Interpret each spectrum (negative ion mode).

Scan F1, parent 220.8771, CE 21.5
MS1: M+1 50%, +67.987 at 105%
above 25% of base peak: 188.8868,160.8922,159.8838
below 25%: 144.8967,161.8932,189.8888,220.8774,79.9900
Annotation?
Reads as inorganic or metal-containing ion. Confidence 0.80. Eluted at 34.2 min.

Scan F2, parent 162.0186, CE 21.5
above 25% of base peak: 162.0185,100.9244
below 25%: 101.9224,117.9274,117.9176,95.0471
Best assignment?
Reads as inorganic or metal-containing ion. Confidence 0.65. The spectrum may be mixed. Eluted at 34.2 min.

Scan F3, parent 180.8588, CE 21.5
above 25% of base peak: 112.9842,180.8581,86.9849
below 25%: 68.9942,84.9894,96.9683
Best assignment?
Reads as inorganic or metal-containing ion. Confidence 0.80. The spectrum may be mixed. Eluted at 34.2 min.

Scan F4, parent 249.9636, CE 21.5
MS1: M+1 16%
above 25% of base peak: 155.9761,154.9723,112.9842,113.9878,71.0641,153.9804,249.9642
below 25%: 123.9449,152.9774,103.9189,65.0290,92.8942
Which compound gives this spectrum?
Reads as inorganic or metal-containing ion. Confidence 0.80. Eluted at 34.3 min.

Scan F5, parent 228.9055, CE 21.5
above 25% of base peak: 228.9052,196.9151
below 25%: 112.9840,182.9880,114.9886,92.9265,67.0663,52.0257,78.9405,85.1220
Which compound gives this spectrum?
Reads as inorganic or metal-containing ion. Confidence 0.80. Eluted at 34.3 min.

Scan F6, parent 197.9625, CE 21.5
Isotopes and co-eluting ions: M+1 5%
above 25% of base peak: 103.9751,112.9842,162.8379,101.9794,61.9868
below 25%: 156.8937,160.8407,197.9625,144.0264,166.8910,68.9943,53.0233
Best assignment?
Reads as inorganic or metal-containing ion. Confidence 0.80. Eluted at 34.2 min.

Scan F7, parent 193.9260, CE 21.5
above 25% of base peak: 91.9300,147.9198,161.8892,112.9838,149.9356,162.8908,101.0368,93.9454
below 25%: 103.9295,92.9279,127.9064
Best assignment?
Reads as inorganic or metal-containing ion. Confidence 0.80. The spectrum may be mixed. Eluted at 34.3 min.

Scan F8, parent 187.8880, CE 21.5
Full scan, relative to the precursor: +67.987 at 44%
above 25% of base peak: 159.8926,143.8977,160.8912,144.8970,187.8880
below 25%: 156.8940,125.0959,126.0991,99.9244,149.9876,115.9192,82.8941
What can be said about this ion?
Reads as inorganic or metal-containing ion. Confidence 0.80. Eluted at 34.2 min.

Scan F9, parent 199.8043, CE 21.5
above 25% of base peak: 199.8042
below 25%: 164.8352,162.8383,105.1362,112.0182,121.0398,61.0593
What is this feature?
Reads as inorganic or metal-containing ion. A better scan would help confirm this. Confidence 0.78. Eluted at 34.3 min.

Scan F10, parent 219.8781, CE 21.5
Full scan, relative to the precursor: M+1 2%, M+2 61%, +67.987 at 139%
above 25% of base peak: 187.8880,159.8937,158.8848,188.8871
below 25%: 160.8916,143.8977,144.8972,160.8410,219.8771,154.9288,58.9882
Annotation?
Reads as inorganic or metal-containing ion. Confidence 0.80. Eluted at 34.3 min.

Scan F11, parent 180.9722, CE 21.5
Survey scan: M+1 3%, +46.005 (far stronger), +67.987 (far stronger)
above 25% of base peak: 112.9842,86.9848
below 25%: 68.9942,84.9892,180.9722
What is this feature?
Reads as inorganic or metal-containing ion. Confidence 0.80. Eluted at 34.2 min.

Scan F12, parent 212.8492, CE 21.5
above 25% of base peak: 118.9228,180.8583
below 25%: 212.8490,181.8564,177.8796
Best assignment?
Reads as inorganic or metal-containing ion. Confidence 0.80. The spectrum may be mixed. Eluted at 34.2 min.

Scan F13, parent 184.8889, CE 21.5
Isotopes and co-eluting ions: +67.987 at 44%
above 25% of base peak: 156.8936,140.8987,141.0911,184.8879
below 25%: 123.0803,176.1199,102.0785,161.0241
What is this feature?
Losses from the precursor: CO to 156.8936, CO2 to 140.8987. No confident formula. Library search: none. Eluted at 34.3 min.

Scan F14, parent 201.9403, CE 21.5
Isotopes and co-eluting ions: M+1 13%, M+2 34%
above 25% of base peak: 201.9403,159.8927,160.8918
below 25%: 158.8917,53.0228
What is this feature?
Reads as inorganic or metal-containing ion. Confidence 0.80. Eluted at 34.2 min.

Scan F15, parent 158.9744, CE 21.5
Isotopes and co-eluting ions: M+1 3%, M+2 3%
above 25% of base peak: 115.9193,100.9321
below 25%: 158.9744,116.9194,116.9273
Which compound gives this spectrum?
Reads as inorganic or metal-containing ion. Confidence 0.80. Eluted at 34.3 min.

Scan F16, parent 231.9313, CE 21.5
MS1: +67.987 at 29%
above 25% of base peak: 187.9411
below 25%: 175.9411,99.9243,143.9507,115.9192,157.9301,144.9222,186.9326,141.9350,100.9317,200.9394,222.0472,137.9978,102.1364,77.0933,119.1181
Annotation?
Reads as inorganic or metal-containing ion. Confidence 0.80. Eluted at 34.3 min.

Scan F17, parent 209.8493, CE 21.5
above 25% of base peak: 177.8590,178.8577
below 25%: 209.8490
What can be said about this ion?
Reads as inorganic or metal-containing ion. Confidence 0.80. Eluted at 34.2 min.

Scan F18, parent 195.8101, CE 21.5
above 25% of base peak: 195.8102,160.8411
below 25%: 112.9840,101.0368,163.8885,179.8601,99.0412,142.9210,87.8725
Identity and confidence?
Reads as inorganic or metal-containing ion. Confidence 0.80. Eluted at 34.2 min.

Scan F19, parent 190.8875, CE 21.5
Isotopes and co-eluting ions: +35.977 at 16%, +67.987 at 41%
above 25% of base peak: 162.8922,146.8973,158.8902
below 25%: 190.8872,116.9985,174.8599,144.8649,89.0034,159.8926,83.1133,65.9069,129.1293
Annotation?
Reads as inorganic or metal-containing ion. Confidence 0.80. Eluted at 34.2 min.

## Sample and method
Sample origin: Solanum lycopersicum
Mass spectrometer: Thermo Q Exactive Plus Orbitrap
Run details: material: roots; treatment: control (no waterlogging); extract: isopropanol/chloroform/methanol lipid extraction; method: C30 reversed phase, negative mode; strain: Moneymaker; chromatography: Reversed phase; Thermo Accucore C30 (150 x 2.1mm,2.6um)
Title: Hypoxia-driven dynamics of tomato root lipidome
